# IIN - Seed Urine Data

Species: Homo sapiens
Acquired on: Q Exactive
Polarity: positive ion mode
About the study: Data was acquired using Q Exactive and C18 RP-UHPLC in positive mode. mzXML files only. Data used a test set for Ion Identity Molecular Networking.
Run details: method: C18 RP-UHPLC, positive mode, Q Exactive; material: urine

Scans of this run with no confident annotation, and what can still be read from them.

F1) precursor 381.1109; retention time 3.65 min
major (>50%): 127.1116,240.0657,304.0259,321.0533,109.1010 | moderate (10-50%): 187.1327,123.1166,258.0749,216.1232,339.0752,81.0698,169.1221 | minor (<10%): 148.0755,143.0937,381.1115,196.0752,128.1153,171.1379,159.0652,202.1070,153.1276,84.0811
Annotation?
Ion C17H21N2O6S+, likely [M+H]+ of C17H20N2O6S; structure open. Estimated probability 0.75.
Peaks:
381.1115: C17H21N2O6S+ (precursor)
321.0533: C14H13N2O5S+
304.0259: C14H10NO5S+
258.0749: C14H12NO4+
240.0657: C14H10NO3+
202.1070: C9H16NO4+
196.0752: C13H10NO+
169.1221: C10H17O2+
159.0652: C7H11O4+
153.1276: C10H17O+
148.0755: C9H10NO+
127.1116: C8H15O+
123.1166: C9H15+
109.1010: C8H13+
84.0811: C5H10N+
81.0698: C6H9+
Chance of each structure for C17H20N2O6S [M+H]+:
3-(3-hydroxybutylamino)-4-phenoxy-5-sulfamoylbenzoic acid, CC(O)CCNc1cc(C(=O)O)cc(S(N)(=O)=O)c1Oc1ccccc1 0.39
something else 0.61

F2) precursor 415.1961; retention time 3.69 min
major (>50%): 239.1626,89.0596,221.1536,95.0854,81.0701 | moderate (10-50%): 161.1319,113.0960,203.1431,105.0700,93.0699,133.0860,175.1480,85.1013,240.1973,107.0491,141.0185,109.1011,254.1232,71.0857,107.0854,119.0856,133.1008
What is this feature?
Composition C20H31O9+; not identified further. Estimated probability 1.00.
Peaks:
221.1536: C14H21O2+
203.1431: C14H19O+
175.1480: C13H19+
161.1319: C12H17+
141.0185: C6H5O4+
133.1008: C10H13+
133.0860: C6H13O3+
119.0856: C9H11+
113.0960: C7H13O+
109.1011: C8H13+
107.0854: C8H11+
107.0491: C7H7O+
105.0700: C8H9+
95.0854: C7H11+
93.0699: C7H9+
89.0596: C4H9O2+
85.1013: C6H13+
81.0701: C6H9+
71.0857: C5H11+

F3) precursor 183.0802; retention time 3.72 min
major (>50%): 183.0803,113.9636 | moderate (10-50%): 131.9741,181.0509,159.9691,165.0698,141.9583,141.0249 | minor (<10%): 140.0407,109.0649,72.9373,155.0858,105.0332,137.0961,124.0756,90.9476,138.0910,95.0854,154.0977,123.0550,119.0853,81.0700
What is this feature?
Ion formula probably C13H11O+. The call may need more than this one scan.

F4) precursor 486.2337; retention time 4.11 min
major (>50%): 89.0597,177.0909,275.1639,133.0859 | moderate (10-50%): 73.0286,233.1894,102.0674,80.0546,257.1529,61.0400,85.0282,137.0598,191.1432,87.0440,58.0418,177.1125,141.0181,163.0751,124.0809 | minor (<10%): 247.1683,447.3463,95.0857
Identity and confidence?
Ion C23H36NO10+, likely [M+NH4]+ of C23H32O10; structure open. This scan alone may not settle the call. Estimated probability 0.85.
Peaks:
275.1639: C17H23O3+
257.1529: C17H21O2+
247.1683: C16H23O2+
233.1894: C16H25O+
191.1432: C13H19O+
177.1125: C8H17O4+
177.0909: C11H13O2+
163.0751: C10H11O2+
141.0181: C6H5O4+
137.0598: C8H9O2+
133.0859: C6H13O3+
95.0857: C7H11+
89.0597: C4H9O2+
87.0440: C4H7O2+
85.0282: C4H5O2+
73.0286: C3H5O2+

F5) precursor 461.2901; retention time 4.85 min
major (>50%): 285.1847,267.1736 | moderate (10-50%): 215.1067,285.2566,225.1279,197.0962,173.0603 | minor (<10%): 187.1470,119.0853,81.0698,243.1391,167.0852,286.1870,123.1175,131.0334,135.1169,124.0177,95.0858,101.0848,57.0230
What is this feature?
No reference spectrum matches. Formula candidates: C27H41O6+, score 0.72; C28H37N4O2+, score 0.20. If C27H41O6+: main product ions: 285.2566 C21H33+, 285.1847 C19H25O2+, 267.1736 C19H23O+, 243.1391 C16H19O2+, 225.1279 C16H17O+, 215.1067 C14H15O2+, 197.0962 C14H13O+, 173.0603 C11H9O2+, 167.0852 C13H11+, 135.1169 C10H15+, 131.0334 C5H7O4+, 123.1175 C9H15+, 119.0853 C9H11+, 95.0858 C7H11+, 81.0698 C6H9+.

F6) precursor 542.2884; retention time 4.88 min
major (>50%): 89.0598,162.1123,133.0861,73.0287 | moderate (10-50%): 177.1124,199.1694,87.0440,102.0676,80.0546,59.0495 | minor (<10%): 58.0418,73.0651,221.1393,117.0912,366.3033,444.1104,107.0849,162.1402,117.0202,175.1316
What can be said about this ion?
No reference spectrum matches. Formula candidates: C26H44N3O7S+, score 0.09. Low-mass fragments fit 133.0861 C6H13O3+, 117.0912 C6H13O2+, 107.0849 C8H11+, 89.0598 C4H9O2+, 87.0440 C4H7O2+, 73.0651 C4H9O+, 73.0287 C3H5O2+, 59.0495 C3H7O+. Possible markers: 133.0861 (polyethylene glycol unit), 89.0598 (polyethylene glycol unit).

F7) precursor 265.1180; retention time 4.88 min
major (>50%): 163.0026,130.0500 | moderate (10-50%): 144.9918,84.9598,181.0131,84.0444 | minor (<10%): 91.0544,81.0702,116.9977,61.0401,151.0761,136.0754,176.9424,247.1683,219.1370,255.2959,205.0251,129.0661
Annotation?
[M+H]+ of C13H16N2O4, probably Phenylacetylglutamine, NC(=O)CCC(NC(=O)Cc1ccccc1)C(=O)O. Class: Carboxylic acids and derivatives. Estimated probability 0.89.
Peaks:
151.0761: C9H11O2+
136.0754: C8H10NO+
130.0500: C5H8NO3+
129.0661: C5H9N2O2+
91.0544: C7H7+ benzyl/tropylium
84.0444: C4H6NO+
81.0702: C6H9+
Chance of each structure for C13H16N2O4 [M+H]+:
Phenylacetylglutamine, NC(=O)CCC(NC(=O)Cc1ccccc1)C(=O)O 0.89
something else 0.11

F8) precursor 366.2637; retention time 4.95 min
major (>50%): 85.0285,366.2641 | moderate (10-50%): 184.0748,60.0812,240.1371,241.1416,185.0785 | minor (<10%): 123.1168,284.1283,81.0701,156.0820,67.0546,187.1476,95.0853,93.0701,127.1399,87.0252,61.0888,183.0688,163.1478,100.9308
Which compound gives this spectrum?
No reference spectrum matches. Formula candidates: C21H36NO4+, score 0.66. If C21H36NO4+: main product ions: 187.1476 C14H19+, 184.0748 C12H10NO+, 163.1478 C12H19+, 123.1168 C9H15+, 95.0853 C7H11+, 93.0701 C7H9+, 85.0285 C4H5O2+, 81.0701 C6H9+, 67.0546 C5H7+, 60.0812 C3H10N+.

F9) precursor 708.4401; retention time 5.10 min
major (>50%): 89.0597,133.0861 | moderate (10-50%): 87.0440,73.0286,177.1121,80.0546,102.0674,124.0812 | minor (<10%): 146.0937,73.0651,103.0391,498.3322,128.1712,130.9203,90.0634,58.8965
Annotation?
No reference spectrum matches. Formula: undetermined. Low-mass fragments fit 133.0861 C6H13O3+, 103.0391 C4H7O3+, 89.0597 C4H9O2+, 87.0440 C4H7O2+, 73.0651 C4H9O+, 73.0286 C3H5O2+. Possible markers: 133.0861 (polyethylene glycol unit), 89.0597 (polyethylene glycol unit).

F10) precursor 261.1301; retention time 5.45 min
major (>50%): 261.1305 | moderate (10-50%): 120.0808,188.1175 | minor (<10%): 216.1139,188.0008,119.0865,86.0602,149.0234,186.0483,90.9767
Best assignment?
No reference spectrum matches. Formula: undetermined.

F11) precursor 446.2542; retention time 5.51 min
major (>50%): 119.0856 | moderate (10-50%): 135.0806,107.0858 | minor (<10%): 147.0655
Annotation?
Ion C25H36NO6+, likely [M+NH4]+ of C25H32O6; structure open. Estimated probability 0.89.
Peaks:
147.0655: C6H11O4+
135.0806: C9H11O+
119.0856: C9H11+
107.0858: C8H11+
Chance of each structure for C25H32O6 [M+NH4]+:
Cc1ccc(C2OC(C(O)CO)C3OC(c4ccc(C)c(C)c4)OC(C)C3O2)cc1C 0.13
Cc1ccc(C2OC3COC(c4ccc(C(C)C)cc4)OC3C(C(O)CO)O2)cc1C 0.09
Cc1ccc(C2OCC3OC(c4ccc(C(C)C)cc4)OC(C(O)CO)C3O2)cc1C 0.05
something else 0.73

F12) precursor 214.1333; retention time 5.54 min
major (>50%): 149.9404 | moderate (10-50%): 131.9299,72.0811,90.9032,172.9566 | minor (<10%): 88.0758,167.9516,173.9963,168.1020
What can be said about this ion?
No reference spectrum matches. Formula: undetermined. Low-mass fragments fit 72.0811 C4H10N+.

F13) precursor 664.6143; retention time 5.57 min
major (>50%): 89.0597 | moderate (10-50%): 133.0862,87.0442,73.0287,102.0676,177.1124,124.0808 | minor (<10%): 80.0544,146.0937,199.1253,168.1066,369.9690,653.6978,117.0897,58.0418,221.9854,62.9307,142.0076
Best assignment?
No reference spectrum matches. Formula: undetermined. Low-mass fragments fit 133.0862 C6H13O3+, 89.0597 C4H9O2+, 87.0442 C4H7O2+, 73.0287 C3H5O2+. Possible markers: 133.0862 (polyethylene glycol unit), 89.0597 (polyethylene glycol unit).

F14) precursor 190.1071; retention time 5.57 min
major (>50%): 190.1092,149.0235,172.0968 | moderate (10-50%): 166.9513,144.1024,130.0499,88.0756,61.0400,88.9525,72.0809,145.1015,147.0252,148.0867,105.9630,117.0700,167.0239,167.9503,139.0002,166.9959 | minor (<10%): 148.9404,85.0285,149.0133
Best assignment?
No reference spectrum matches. Formula: undetermined. Neutral losses: H2O to 172.0968, CH2O2 to 144.1024. Low-mass fragments fit 172.0968 C8H14NO3+, 148.0867 C8H10N3+, 144.1024 C7H14NO2+, 130.0499 C5H8NO3+, 88.0756 C4H10NO+, 85.0285 C4H5O2+, 72.0809 C4H10N+.

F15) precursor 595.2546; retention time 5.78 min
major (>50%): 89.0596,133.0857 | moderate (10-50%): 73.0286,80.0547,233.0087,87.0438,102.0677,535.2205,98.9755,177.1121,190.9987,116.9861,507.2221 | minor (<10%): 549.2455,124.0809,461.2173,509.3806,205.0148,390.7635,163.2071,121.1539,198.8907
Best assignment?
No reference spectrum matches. Formula: undetermined. Low-mass fragments fit 89.0596 C4H9O2+, 87.0438 C4H7O2+, 73.0286 C3H5O2+. Possible markers: 89.0596 (polyethylene glycol unit).

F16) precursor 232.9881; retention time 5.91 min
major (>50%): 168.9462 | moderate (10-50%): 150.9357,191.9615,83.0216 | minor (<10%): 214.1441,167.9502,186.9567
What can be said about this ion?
Reads as inorganic or metal-containing ion. Estimated probability 0.80.

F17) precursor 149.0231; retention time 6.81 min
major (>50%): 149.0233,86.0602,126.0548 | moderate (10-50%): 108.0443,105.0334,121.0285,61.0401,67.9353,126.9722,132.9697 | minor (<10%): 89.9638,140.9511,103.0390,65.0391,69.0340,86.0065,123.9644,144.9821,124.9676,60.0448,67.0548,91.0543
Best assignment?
Ion formula probably C8H5O3+. The call may need more than this one scan.

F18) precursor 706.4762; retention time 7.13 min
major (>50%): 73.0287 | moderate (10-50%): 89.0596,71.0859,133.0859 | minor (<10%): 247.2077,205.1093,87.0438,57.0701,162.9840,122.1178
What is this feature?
Ion formula probably C36H68NO12+. This scan alone may not settle the call. Estimated probability 0.59.
Peaks:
133.0859: C6H13O3+
89.0596: C4H9O2+
87.0438: C4H7O2+
73.0287: C3H5O2+
71.0859: C5H11+
57.0701: C4H9+
Chance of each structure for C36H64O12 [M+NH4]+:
CCCCCCCCCc1ccc(OCCOCCOCCOCCOCCOCCOCCOCCOCCOCCOC=O)cc1 (in silico) 0.08
CCCCCCCCCc1ccc(OCCOCCOCCOCCOCCOCCOCCOCCOCCOCC(=O)OC)cc1 0.04
CCCCCCCCCc1ccc(OCCOCCOCCOCCOCCOCCOCCOCCOCCOCCC(=O)O)cc1 0.04
something else 0.84

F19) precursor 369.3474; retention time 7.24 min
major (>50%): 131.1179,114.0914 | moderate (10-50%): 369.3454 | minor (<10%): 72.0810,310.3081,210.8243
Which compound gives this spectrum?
[M+H]+ of C22H44N2O2; a weak lead is CCCCCCCCCCCCCCCC(=O)NCCCCNC(C)=O or something close to it. The candidate was generated in silico. Class: Carboximidic acids and derivatives. Estimated probability 0.79.
Peaks:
369.3454: C22H45N2O2+ (precursor)
131.1179: C6H15N2O+
114.0914: C6H12NO+
72.0810: C4H10N+
Chance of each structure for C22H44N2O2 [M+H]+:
CCCCCCCCCCCCCCCC(=O)NCCCCNC(C)=O (in silico) 0.79
something else 0.21

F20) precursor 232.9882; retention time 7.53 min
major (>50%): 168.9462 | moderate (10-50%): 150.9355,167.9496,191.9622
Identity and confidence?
Reads as inorganic or metal-containing ion. Estimated probability 0.80.

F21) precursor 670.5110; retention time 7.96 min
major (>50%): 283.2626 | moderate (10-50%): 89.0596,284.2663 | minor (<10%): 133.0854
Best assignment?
[M+NH4]+ of C34H68O11; probably CCCCCCCCCCCCCCCC(=O)OCCOCCOCCOCCOCCOCCOCCOCCOCCO or a near isomer. Class: Fatty Acyls. Estimated probability 0.70.
Peaks:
283.2626: C18H35O2+
133.0854: C6H13O3+
89.0596: C4H9O2+
Chance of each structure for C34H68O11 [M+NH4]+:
CCCCCCCCCCCCCCCC(=O)OCCOCCOCCOCCOCCOCCOCCOCCOCCO 0.70
something else 0.30

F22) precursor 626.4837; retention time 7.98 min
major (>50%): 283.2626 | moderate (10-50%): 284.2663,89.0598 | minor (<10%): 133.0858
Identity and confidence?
[M+NH4]+ of C32H64O10; probably CCCCCCCCCCCCCCCC(=O)OCCOCCOCCOCCOCCOCCOCCOCCO or a near isomer. Class: Fatty Acyls. Estimated probability 0.79.
Peaks:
283.2626: C18H35O2+
133.0858: C6H13O3+
89.0598: C4H9O2+
Chance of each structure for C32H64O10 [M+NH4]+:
CCCCCCCCCCCCCCCC(=O)OCCOCCOCCOCCOCCOCCOCCOCCO 0.79
something else 0.21
